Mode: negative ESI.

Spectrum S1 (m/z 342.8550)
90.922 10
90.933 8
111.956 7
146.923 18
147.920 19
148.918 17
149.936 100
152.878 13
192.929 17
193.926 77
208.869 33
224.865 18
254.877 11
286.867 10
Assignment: Reads as inorganic or metal-containing ion. Confidence 0.80. RT = 1371 s Energy setting: 21.5.

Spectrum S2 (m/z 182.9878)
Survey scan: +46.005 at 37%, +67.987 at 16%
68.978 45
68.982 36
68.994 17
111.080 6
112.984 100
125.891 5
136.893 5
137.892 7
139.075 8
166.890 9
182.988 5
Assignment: Reads as inorganic or metal-containing ion. Confidence 0.80. RT = 1371 s Energy setting: 21.5.

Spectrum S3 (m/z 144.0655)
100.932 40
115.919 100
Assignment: Reads as inorganic or metal-containing ion. Confidence 0.80. RT = 1372 s Energy setting: 21.5.

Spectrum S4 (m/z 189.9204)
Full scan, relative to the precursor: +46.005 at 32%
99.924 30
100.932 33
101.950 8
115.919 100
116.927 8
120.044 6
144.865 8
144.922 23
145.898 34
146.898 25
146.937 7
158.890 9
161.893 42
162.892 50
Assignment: Reads as inorganic or metal-containing ion. Confidence 0.80. RT = 1372 s Energy setting: 21.5.

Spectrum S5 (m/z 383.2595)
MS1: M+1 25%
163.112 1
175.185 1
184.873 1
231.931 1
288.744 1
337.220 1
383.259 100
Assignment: The ion is C25H35O3-. This scan alone may not settle the call. RT = 1372 s Energy setting: 21.5.

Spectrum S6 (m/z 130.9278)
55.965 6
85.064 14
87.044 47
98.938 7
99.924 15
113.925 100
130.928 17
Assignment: Reads as inorganic or metal-containing ion. Confidence 0.80. The spectrum may be mixed. RT = 1373 s Energy setting: 21.5.

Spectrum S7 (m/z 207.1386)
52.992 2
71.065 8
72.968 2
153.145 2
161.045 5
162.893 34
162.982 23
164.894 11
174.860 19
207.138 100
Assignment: Reads as inorganic or metal-containing ion. Confidence 0.80. The spectrum may be mixed. RT = 1373 s Energy setting: 21.5.

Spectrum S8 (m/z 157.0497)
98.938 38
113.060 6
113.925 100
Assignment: Reads as inorganic or metal-containing ion. Confidence 0.80. The spectrum may be mixed. RT = 1373 s Energy setting: 21.5.

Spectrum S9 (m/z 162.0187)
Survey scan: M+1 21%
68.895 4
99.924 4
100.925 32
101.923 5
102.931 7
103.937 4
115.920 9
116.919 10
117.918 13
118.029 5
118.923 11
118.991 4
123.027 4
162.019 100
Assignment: Reads as inorganic or metal-containing ion. Confidence 0.80. RT = 1373 s Energy setting: 21.5.

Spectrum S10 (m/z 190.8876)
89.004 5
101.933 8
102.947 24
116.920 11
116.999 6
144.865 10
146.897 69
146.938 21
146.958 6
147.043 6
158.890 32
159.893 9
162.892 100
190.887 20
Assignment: Reads as inorganic or metal-containing ion. Confidence 0.80. The spectrum may be mixed. RT = 1375 s Energy setting: 21.5.

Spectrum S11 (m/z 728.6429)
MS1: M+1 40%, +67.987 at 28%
61.987 8
68.939 34
68.943 24
682.636 100 C42H84NO5-
Assignment: Tentative composition C43H86NO7-. This scan alone may not settle the call. Confidence 0.79. RT = 1375 s Energy setting: 21.5.

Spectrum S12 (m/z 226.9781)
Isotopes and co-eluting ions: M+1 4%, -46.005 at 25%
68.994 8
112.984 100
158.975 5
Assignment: Reads as inorganic or metal-containing ion. This scan alone may not settle the call. Confidence 0.77. RT = 1375 s Energy setting: 21.5.

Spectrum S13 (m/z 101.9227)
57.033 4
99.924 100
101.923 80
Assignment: Reads as inorganic or metal-containing ion. This scan alone may not settle the call. Confidence 0.78. The spectrum may be mixed. RT = 1376 s Energy setting: 21.5.

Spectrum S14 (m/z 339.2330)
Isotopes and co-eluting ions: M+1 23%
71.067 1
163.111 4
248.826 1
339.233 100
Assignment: Tentative composition C23H31O2-. RT = 1377 s Energy setting: 21.5.

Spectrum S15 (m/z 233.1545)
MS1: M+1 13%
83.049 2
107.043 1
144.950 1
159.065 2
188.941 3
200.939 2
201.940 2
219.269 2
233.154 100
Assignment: Reads as inorganic or metal-containing ion. This scan alone may not settle the call. Confidence 0.78. RT = 1377 s Energy setting: 21.5.

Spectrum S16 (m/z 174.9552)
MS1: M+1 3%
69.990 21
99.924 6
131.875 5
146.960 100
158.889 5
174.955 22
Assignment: Reads as inorganic or metal-containing ion. This scan alone may not settle the call. Confidence 0.78. RT = 1379 s Energy setting: 21.5.

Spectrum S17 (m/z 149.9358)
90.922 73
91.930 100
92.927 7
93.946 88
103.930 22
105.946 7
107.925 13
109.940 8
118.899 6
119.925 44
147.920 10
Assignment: Reads as inorganic or metal-containing ion. Confidence 0.80. RT = 1380 s Energy setting: 21.5.

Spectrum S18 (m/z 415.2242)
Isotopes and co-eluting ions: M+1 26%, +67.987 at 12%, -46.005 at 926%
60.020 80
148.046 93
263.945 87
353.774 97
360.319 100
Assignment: Tentative composition C23H31N2O5-. Some main peaks are unassigned, so the spectrum may be mixed. RT = 1380 s Energy setting: 21.5.

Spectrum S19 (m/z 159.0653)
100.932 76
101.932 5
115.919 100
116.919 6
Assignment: Reads as inorganic or metal-containing ion. Confidence 0.80. The spectrum may be mixed. RT = 1381 s Energy setting: 21.5.

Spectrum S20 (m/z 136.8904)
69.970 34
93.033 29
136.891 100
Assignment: Reads as inorganic or metal-containing ion. This scan alone may not settle the call. Confidence 0.78. The spectrum may be mixed. RT = 1381 s Energy setting: 21.5.

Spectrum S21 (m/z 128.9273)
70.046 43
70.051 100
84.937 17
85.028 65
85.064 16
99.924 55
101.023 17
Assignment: Reads as inorganic or metal-containing ion. This scan alone may not settle the call. Confidence 0.78. The spectrum may be mixed. RT = 1381 s Energy setting: 21.5.

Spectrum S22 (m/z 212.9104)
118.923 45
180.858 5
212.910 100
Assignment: Reads as inorganic or metal-containing ion. Confidence 0.80. RT = 1382 s Energy setting: 21.5.

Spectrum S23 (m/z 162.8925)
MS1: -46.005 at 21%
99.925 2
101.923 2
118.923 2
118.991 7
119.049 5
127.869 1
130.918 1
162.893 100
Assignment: Reads as inorganic or metal-containing ion. This scan alone may not settle the call. Confidence 0.78. RT = 1382 s Energy setting: 21.5.

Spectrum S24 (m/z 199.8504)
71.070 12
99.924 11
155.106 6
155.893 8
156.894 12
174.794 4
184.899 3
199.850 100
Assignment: Reads as inorganic or metal-containing ion. This scan alone may not settle the call. Confidence 0.78. RT = 1383 s Energy setting: 21.5.

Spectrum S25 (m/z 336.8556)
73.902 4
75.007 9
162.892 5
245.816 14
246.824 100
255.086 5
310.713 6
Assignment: Reads as inorganic or metal-containing ion. Confidence 0.80. RT = 1383 s Energy setting: 21.5.

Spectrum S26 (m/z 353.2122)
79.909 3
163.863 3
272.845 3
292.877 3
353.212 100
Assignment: Tentative composition C23H29O3-. This scan alone may not settle the call. RT = 1383 s Energy setting: 21.5.

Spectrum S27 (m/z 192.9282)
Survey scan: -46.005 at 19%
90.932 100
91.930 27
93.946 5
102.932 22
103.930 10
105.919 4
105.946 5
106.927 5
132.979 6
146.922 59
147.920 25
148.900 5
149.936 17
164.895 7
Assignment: Reads as inorganic or metal-containing ion. Confidence 0.80. RT = 1383 s Energy setting: 21.5.

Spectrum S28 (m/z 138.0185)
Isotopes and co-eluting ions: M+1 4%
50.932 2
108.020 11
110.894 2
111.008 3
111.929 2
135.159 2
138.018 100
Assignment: Reads as inorganic or metal-containing ion. This scan alone may not settle the call. Confidence 0.78. RT = 1384 s Energy setting: 21.5.

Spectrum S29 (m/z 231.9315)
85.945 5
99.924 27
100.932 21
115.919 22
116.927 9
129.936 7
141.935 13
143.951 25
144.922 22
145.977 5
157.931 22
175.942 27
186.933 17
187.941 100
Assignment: Reads as inorganic or metal-containing ion. Confidence 0.80. RT = 1384 s Energy setting: 21.5.

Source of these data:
Organism or sample type: Solanum lycopersicum
Instrument: Thermo Q Exactive Plus Orbitrap
Study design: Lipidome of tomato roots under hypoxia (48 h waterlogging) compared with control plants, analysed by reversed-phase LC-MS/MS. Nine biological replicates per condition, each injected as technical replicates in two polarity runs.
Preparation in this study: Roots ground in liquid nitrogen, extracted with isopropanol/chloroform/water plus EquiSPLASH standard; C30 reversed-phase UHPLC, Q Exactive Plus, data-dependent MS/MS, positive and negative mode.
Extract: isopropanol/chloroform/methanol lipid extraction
Method: C30 reversed phase, negative mode
Material: roots
Strain: Moneymaker
Treatment: hypoxia (48 h waterlogging)
Project: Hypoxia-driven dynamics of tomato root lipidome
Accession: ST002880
